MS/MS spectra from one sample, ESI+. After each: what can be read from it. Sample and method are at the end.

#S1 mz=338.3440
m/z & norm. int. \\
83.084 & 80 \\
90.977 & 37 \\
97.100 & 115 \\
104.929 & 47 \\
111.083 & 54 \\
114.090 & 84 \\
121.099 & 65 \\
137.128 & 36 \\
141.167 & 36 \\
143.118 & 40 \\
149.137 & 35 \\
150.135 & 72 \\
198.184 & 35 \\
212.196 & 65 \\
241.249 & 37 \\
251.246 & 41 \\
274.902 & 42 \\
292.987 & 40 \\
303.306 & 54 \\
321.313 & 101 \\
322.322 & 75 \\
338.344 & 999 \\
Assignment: Tentative composition C22H44NO+. Retention time: 497 s.

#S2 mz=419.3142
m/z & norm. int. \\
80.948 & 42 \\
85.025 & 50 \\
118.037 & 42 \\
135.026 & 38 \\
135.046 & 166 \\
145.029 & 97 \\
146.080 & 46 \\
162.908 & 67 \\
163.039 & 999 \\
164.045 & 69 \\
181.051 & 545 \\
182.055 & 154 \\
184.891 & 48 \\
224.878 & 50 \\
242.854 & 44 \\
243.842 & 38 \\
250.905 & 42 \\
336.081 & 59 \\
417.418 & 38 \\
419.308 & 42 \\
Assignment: Tentatively heptadecyl 3-(3,4-dihydroxyphenyl)prop-2-enoate, CCCCCCCCCCCCCCCCCOC(=O)C=Cc1ccc(O)c(O)c1 or a related isomer (C26H42O4, [M+H]+). Retention time: 497 s.
Structure candidates for C26H42O4 [M+H]+, most likely first: heptadecyl 3-(3,4-dihydroxyphenyl)prop-2-enoate, CCCCCCCCCCCCCCCCCOC(=O)C=Cc1ccc(O)c(O)c1 (66%); other (34%)
Peaks: 181.051: C9H9O4+; 163.039: C9H7O3+; 145.029: C9H5O2+

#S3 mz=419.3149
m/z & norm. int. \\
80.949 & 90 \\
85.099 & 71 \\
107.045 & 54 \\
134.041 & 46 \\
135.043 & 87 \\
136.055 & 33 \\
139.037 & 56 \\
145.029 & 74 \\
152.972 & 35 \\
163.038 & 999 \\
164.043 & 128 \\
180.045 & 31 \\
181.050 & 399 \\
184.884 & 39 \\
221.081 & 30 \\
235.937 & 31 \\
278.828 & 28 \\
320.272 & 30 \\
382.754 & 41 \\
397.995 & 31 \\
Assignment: Tentatively heptadecyl 3-(3,4-dihydroxyphenyl)prop-2-enoate, CCCCCCCCCCCCCCCCCOC(=O)C=Cc1ccc(O)c(O)c1 or a related isomer (C26H42O4, [M+H]+). This scan alone may not settle the call. Retention time: 500 s.
Structure candidates for C26H42O4 [M+H]+, most likely first: heptadecyl 3-(3,4-dihydroxyphenyl)prop-2-enoate, CCCCCCCCCCCCCCCCCOC(=O)C=Cc1ccc(O)c(O)c1 (62%); other (38%)
Peaks: 181.050: C9H9O4+; 163.038: C9H7O3+; 145.029: C9H5O2+; 135.043: C8H7O2+

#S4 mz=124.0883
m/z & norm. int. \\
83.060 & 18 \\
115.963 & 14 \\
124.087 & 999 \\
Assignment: Tentative composition C6H10N3+. Retention time: 501 s.
Peaks: 124.087: C6H10N3+ precursor; 83.060: C4H7N2+

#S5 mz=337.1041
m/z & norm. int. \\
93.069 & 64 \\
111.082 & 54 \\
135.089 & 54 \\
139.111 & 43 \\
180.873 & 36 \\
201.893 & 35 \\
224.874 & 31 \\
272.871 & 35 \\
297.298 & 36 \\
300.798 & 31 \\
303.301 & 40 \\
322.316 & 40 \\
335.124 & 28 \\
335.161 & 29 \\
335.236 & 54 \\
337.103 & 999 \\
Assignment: Tentative composition C18H18NaO5+. This scan alone may not settle the call. Retention time: 503 s.

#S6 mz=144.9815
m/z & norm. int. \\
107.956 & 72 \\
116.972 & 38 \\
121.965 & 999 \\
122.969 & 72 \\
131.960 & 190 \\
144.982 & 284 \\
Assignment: Likely inorganic or metal-containing ion. Retention time: 505 s.

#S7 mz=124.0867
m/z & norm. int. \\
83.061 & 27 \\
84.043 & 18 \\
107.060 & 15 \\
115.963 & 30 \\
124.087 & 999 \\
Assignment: Ion formula C6H10N3+; adduct and structure open. Retention time: 508 s.

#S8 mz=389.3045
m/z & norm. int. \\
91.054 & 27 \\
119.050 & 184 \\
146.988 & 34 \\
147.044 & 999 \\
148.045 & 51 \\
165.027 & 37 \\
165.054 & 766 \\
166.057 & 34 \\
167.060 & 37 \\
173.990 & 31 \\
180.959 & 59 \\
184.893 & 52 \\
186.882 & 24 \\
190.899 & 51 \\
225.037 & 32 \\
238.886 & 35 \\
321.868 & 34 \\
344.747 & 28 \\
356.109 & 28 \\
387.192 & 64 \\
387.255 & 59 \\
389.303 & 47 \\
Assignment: Tentatively Hexadecyl 3-(4-hydroxyphenyl)prop-2-enoate, CCCCCCCCCCCCCCCCOC(=O)C=Cc1ccc(O)cc1 or a related isomer (C25H40O3, [M+H]+). Retention time: 509 s.
Structure candidates for C25H40O3 [M+H]+, most likely first: Hexadecyl 3-(4-hydroxyphenyl)prop-2-enoate, CCCCCCCCCCCCCCCCOC(=O)C=Cc1ccc(O)cc1 (51%); 3-(4-hexadecoxyphenyl)prop-2-enoic acid, CCCCCCCCCCCCCCCCOc1ccc(C=CC(=O)O)cc1 (10%); other (39%)
Peaks: 389.303: C25H41O3+ precursor; 165.054: C9H9O3+; 147.044: C9H7O2+; 119.050: C8H7O+

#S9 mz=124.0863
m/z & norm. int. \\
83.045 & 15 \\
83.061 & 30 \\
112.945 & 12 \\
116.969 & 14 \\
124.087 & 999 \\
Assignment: Tentative composition C6H10N3+. This scan alone may not settle the call. Retention time: 510 s.

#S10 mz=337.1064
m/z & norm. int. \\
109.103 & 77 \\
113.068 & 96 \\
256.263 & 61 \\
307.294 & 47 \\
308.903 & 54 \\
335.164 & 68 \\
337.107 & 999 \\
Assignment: Tentative composition C18H18NaO5+. This scan alone may not settle the call. Retention time: 512 s.

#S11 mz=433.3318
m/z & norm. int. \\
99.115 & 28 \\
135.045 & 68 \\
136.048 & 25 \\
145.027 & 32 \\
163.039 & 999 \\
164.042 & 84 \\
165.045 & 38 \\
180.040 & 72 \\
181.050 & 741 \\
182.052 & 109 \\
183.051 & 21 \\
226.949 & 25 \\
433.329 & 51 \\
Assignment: C27H45O4+; most likely C27H44O4 as [M+H]+. No structure assigned. Retention time: 513 s.
Structure candidates for C27H44O4 [M+H]+, most likely first: octadecyl (E)-3-(3,4-dihydroxyphenyl)prop-2-enoate, CCCCCCCCCCCCCCCCCCOC(=O)C=Cc1ccc(O)c(O)c1 (48%); other (52%)
Peaks: 433.329: C27H45O4+ precursor; 181.050: C9H9O4+; 163.039: C9H7O3+; 135.045: C8H7O2+

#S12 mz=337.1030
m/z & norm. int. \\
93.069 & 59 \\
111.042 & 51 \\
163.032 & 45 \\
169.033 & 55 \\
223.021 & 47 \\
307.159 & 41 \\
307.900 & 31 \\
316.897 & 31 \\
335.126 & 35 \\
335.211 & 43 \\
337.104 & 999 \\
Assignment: Tentative composition C18H18NaO5+. This scan alone may not settle the call. Retention time: 513 s.

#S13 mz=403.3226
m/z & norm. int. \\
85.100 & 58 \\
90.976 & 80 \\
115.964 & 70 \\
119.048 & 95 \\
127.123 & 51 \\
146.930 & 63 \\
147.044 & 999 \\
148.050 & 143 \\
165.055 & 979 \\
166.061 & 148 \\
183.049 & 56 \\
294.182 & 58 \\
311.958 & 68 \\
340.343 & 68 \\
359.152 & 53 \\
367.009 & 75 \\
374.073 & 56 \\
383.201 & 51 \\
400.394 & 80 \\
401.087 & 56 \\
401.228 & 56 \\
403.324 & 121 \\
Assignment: Tentative composition C26H43O3+. This scan alone may not settle the call. Retention time: 518 s.
Peaks: 403.324: C26H43O3+ precursor; 165.055: C9H9O3+; 147.044: C9H7O2+

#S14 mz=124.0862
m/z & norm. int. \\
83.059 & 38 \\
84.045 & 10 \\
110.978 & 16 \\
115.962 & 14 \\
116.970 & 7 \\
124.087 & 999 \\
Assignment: Ion formula C6H10N3+; adduct and structure open. This scan alone may not settle the call. Retention time: 523 s.

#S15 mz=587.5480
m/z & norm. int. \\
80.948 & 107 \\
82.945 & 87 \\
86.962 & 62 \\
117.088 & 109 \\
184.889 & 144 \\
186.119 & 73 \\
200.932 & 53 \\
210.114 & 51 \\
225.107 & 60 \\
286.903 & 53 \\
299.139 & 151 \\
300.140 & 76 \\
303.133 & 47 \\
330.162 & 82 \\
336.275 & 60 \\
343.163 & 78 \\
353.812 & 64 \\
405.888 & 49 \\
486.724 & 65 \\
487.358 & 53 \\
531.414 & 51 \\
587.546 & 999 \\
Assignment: Tentative composition C36H72N2NaO2+. This ion alone may not settle the call. Retention time: 527 s.

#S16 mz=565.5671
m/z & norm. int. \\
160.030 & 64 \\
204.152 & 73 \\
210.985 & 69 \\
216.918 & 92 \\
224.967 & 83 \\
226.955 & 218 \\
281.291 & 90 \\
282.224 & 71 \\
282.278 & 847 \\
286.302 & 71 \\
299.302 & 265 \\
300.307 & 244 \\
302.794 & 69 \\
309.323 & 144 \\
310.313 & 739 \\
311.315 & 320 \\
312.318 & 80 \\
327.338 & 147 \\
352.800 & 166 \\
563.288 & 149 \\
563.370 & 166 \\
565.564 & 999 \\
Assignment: Tentative composition C36H73N2O2+. Retention time: 527 s.

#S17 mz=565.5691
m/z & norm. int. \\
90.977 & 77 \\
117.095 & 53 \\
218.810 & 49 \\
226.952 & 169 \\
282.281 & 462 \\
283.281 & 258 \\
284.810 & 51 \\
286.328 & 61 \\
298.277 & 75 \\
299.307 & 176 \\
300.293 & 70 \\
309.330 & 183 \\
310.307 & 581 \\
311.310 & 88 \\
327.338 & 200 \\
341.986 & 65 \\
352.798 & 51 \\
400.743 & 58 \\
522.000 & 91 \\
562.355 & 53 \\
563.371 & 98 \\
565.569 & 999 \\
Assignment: Tentative composition C36H73N2O2+. Retention time: 528 s.

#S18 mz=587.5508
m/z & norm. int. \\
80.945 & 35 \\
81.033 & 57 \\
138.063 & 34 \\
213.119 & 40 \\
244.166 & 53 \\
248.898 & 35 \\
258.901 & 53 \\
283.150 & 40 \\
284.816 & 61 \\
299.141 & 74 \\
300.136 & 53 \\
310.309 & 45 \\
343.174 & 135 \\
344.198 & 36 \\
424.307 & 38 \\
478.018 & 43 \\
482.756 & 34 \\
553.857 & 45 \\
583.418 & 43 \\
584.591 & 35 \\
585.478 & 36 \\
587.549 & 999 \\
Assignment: Tentative composition C36H72N2NaO2+. This ion alone may not settle the call. Retention time: 528 s.

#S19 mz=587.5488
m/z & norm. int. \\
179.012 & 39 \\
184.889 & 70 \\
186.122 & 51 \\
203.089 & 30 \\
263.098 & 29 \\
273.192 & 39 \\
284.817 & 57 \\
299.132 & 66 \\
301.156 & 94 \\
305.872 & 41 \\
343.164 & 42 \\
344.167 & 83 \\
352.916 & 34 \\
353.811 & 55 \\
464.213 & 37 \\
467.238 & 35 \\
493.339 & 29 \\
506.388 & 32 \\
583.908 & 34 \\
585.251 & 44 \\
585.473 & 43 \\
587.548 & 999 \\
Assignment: Tentative composition C36H72N2NaO2+. This ion alone may not settle the call. Retention time: 529 s.

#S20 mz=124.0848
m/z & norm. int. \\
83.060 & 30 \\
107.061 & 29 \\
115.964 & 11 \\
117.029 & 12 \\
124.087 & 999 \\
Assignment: Tentative composition C6H10N3+. Retention time: 529 s.
Peaks: 124.087: C6H10N3+ precursor; 107.061: C6H7N2+; 83.060: C4H7N2+

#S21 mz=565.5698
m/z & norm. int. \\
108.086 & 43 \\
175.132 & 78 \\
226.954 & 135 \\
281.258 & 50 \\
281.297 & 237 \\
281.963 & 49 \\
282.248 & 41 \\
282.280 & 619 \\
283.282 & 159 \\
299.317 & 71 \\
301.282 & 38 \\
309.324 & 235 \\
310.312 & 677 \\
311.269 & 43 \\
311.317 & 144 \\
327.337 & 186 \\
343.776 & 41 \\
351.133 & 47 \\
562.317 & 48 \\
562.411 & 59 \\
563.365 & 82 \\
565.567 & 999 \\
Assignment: Tentatively N-[2-(hexadecanoylamino)ethyl]octadecanamide, CCCCCCCCCCCCCCCCCC(=O)NCCNC(=O)CCCCCCCCCCCCCCC or a related isomer (C36H72N2O2, [M+H]+). Retention time: 529 s.
Structure candidates for C36H72N2O2 [M+H]+, most likely first: N-[2-(hexadecanoylamino)ethyl]octadecanamide, CCCCCCCCCCCCCCCCCC(=O)NCCNC(=O)CCCCCCCCCCCCCCC (69%); other (31%)
Peaks: 565.567: C36H73N2O2+ precursor; 327.337: C20H43N2O+; 311.269: C18H35N2O2+; 310.312: C20H40NO+; 309.324: C20H41N2+; 282.280: C18H36NO+; 281.297: C18H37N2+; 281.258: C17H33N2O+

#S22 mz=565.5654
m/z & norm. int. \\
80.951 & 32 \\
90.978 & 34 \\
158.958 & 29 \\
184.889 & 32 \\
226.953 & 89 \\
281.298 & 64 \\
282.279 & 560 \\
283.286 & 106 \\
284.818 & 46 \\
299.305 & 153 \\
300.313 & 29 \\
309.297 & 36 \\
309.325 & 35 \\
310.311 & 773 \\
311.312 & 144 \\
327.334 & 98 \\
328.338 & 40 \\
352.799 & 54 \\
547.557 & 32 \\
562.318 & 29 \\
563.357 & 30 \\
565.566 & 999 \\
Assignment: Tentatively N-[2-(hexadecanoylamino)ethyl]octadecanamide, CCCCCCCCCCCCCCCCCC(=O)NCCNC(=O)CCCCCCCCCCCCCCC or a related isomer (C36H72N2O2, [M+H]+). This scan alone may not settle the call. Retention time: 531 s.
Structure candidates for C36H72N2O2 [M+H]+, most likely first: N-[2-(hexadecanoylamino)ethyl]octadecanamide, CCCCCCCCCCCCCCCCCC(=O)NCCNC(=O)CCCCCCCCCCCCCCC (69%); other (31%)
Peaks: 565.566: C36H73N2O2+ precursor; 547.557: C36H71N2O+; 310.311: C20H40NO+; 309.325: C20H41N2+; 299.305: C18H39N2O+; 282.279: C18H36NO+

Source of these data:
Species: Homo sapiens
Mass spectrometer: impact
Material: feces
Time: day 18
Method: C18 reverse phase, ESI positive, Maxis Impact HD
Clinical group: healthy
Extract: ethanol-water (9:1)
Dataset: Malawi Legume Study
Keywords: Stool, metabolomics
MassIVE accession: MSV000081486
